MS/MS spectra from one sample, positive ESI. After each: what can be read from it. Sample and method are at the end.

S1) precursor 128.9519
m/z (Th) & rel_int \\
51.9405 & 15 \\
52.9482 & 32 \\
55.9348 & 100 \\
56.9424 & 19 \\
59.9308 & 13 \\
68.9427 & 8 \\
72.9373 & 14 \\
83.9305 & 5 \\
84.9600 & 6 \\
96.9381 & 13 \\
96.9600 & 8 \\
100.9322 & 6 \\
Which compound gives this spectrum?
Reads as inorganic or metal-containing ion. (p = 0.80). Retention time: 16.6 min.

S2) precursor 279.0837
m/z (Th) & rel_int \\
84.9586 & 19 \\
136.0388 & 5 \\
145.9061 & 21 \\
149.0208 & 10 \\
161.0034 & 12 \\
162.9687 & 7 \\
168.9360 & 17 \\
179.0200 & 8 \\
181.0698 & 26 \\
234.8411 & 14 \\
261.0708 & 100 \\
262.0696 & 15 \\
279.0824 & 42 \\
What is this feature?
Best ion formula, uncertain: C12H16NaO6+. This scan alone may not settle the call. Retention time: 16.7 min.

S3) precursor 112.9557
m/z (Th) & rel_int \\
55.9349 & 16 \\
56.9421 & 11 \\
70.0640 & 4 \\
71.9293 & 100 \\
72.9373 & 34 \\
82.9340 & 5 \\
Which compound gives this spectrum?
Reads as inorganic or metal-containing ion. (p = 0.80). Retention time: 16.8 min.

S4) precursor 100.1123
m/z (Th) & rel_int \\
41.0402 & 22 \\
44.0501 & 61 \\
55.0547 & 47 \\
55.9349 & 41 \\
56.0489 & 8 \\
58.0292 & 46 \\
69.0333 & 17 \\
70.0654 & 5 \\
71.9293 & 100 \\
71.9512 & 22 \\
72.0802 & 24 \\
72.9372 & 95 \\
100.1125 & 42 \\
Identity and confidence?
Ion C6H14N+, likely [M+H]+ of C6H13N; structure open. Some main peaks are unassigned, so the spectrum may be mixed. Retention time: 16.8 min.

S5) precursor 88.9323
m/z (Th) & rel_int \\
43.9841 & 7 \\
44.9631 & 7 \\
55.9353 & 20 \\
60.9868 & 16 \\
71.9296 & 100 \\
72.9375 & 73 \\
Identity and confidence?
Reads as inorganic or metal-containing ion. (p = 0.80). Retention time: 16.8 min.

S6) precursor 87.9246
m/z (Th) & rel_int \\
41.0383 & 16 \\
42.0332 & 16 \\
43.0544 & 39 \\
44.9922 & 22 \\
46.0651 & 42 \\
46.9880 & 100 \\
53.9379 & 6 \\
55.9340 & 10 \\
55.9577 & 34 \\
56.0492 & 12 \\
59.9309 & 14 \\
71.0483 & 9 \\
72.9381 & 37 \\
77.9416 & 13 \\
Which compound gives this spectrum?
Reads as inorganic or metal-containing ion. This scan alone may not settle the call. (p = 0.78). Retention time: 16.9 min.

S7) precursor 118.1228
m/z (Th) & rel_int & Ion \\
44.0504 & 49 & C2H6N+ (loss of C4H10O) \\
45.0339 & 22 & C2H5O+ (loss of C4H11N) \\
58.0656 & 75 & C3H8N+ (loss of C3H8O) \\
59.0735 & 100 &  \\
71.9290 & 6 &  \\
72.0812 & 32 & C4H10N+ (loss of C2H6O) \\
72.9374 & 11 &  \\
74.0971 & 16 & C4H12N+ (loss of C2H4O) \\
100.1122 & 32 & C6H14N+ (loss of H2O) \\
118.1231 & 16 & C6H16NO+ (precursor) \\
Identity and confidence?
Likely N,N-Diethylethanolamine, CCN(CC)CCO (C6H15NO, [M+H]+). Likely class: Organonitrogen compounds. (p = 0.80). Retention time: 16.9 min.
Structure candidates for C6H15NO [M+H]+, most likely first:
- N,N-Diethylethanolamine, CCN(CC)CCO, p=80%
- none of these, p=20%

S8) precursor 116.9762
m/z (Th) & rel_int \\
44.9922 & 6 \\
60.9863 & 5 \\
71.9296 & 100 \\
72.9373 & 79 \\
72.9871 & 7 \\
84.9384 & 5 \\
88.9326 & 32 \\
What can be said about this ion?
Reads as inorganic or metal-containing ion. (p = 0.80). Retention time: 17.0 min.

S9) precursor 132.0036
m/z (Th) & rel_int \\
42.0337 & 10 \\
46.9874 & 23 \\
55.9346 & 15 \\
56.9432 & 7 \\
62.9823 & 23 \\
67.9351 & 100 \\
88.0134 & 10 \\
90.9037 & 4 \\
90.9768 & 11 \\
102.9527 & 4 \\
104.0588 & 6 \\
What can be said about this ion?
Reads as inorganic or metal-containing ion. (p = 0.80). Retention time: 17.1 min.

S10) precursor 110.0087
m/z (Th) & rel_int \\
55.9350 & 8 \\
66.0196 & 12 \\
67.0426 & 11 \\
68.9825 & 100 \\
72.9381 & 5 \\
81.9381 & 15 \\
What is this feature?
Reads as inorganic or metal-containing ion. (p = 0.80). Retention time: 17.2 min.

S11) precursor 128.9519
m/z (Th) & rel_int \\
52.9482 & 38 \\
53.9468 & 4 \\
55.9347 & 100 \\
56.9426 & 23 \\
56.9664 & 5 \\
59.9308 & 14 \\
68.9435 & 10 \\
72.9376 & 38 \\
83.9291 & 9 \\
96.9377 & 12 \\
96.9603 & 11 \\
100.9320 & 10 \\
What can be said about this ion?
Reads as inorganic or metal-containing ion. (p = 0.80). Retention time: 17.2 min.

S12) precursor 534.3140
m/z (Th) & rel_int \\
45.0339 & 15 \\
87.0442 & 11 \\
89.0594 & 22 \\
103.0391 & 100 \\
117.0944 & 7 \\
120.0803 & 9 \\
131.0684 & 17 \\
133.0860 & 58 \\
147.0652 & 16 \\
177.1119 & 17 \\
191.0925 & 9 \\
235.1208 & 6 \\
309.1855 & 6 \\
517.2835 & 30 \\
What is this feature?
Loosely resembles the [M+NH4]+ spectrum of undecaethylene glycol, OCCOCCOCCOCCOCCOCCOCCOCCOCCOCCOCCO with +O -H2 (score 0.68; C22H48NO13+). By mass alone: 120.0803 C8H10N+, 103.0391 C4H7O3+, 89.0594 C4H9O2+, 87.0442 C4H7O2+, 45.0339 C2H5O+. Commonly read as 89.0594 (polyethylene glycol unit), though other structures fit. Retention time: 17.3 min.

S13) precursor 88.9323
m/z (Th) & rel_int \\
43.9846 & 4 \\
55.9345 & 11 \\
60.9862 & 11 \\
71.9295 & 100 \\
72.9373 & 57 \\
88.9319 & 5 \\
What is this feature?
Reads as inorganic or metal-containing ion. (p = 0.80). Retention time: 17.4 min.

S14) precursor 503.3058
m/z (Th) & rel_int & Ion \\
45.0342 & 22 & C2H5O+ \\
89.0597 & 100 & C4H9O2+ \\
132.0747 & 6 &  \\
133.0856 & 31 & C6H13O3+ \\
134.0866 & 7 &  \\
147.0645 & 15 & C6H11O4+ \\
175.0953 & 7 & C8H15O4+ \\
177.1140 & 12 &  \\
312.0240 & 8 &  \\
360.8136 & 12 &  \\
415.0281 & 8 &  \\
418.0487 & 9 &  \\
449.7339 & 6 &  \\
459.2819 & 6 & C20H43O11+ (loss of C2H4O) \\
Annotation?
Best ion formula, uncertain: C22H47O12+. This ion alone may not settle the call. (p = 0.60). Retention time: 17.5 min.

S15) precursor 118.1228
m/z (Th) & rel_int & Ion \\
44.0501 & 45 & C2H6N+ (loss of C4H10O) \\
45.0343 & 34 & C2H5O+ (loss of C4H11N) \\
58.0656 & 81 & C3H8N+ (loss of C3H8O) \\
59.0734 & 100 &  \\
72.0809 & 43 & C4H10N+ (loss of C2H6O) \\
72.9376 & 10 &  \\
74.0972 & 12 & C4H12N+ (loss of C2H4O) \\
100.1117 & 42 & C6H14N+ (loss of H2O) \\
118.1231 & 15 & C6H16NO+ (precursor) \\
What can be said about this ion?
Likely N,N-Diethylethanolamine, CCN(CC)CCO (C6H15NO, [M+H]+). Likely class: Organonitrogen compounds. (p = 0.80). Retention time: 17.5 min.
Structure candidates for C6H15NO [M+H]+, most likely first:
- N,N-Diethylethanolamine, CCN(CC)CCO, p=80%
- none of these, p=20%

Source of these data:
Organism: Homo sapiens
Acquired on: 6545 Q-TOF LC/MS
Data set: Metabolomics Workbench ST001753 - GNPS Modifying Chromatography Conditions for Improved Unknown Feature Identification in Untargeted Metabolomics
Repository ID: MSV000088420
